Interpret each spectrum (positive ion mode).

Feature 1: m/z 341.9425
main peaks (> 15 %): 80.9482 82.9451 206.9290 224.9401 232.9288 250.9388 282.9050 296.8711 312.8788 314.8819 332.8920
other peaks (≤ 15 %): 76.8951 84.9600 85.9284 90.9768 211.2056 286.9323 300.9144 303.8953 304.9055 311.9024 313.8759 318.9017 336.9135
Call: Likely inorganic or metal-containing ion. Confidence 0.65. Observed at 0.3 min.

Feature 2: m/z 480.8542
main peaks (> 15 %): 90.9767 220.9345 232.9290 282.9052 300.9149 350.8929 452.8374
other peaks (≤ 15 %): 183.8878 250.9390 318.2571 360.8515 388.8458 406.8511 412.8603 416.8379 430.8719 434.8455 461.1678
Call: Likely inorganic or metal-containing ion. Confidence 0.80. Observed at 0.3 min.

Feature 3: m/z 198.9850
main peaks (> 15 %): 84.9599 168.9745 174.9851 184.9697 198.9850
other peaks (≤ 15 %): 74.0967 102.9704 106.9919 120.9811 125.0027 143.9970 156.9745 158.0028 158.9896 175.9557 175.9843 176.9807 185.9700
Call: Likely inorganic or metal-containing ion. Confidence 0.80. Observed at 0.3 min.

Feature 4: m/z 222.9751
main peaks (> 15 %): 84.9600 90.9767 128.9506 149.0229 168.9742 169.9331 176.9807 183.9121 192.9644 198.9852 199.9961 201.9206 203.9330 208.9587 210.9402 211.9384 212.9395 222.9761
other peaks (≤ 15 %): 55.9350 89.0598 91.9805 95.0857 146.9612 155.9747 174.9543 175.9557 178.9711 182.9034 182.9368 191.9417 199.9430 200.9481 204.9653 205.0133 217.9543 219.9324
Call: Likely inorganic or metal-containing ion. Confidence 0.65. Observed at 0.4 min.

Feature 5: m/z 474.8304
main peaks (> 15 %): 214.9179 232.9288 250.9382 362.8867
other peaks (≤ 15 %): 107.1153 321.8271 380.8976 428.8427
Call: Likely inorganic or metal-containing ion. Confidence 0.80. Observed at 0.5 min.

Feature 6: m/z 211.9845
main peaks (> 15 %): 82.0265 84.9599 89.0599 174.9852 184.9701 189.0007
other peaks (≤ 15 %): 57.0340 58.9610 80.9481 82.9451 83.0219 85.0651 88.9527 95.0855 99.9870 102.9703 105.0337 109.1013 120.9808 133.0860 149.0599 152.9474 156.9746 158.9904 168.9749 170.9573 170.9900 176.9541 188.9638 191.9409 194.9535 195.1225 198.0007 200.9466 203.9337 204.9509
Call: No annotation. Observed at 0.5 min.

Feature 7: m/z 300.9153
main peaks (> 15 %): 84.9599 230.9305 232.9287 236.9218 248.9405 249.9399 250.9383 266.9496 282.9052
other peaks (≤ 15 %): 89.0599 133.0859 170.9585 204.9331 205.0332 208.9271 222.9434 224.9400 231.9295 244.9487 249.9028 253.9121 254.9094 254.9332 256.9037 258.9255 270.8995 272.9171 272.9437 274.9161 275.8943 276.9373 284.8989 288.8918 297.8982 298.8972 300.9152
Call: Likely inorganic or metal-containing ion. Confidence 0.80. Observed at 0.8 min.

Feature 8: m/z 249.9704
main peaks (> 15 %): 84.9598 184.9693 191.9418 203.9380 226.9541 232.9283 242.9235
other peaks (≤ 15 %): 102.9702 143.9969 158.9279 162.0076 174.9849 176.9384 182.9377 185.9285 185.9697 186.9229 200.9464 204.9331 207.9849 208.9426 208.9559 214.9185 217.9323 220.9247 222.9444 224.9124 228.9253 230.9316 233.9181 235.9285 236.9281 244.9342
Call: Likely inorganic or metal-containing ion. Confidence 0.65. Observed at 3.3 min.

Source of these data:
Instrument: Q Exactive
Study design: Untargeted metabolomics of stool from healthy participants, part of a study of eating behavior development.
Method: C18 RP-UHPLC, Q Exactive, positive mode
Run type: blank
Title: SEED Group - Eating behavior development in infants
Tags: Metabolomics
Accession: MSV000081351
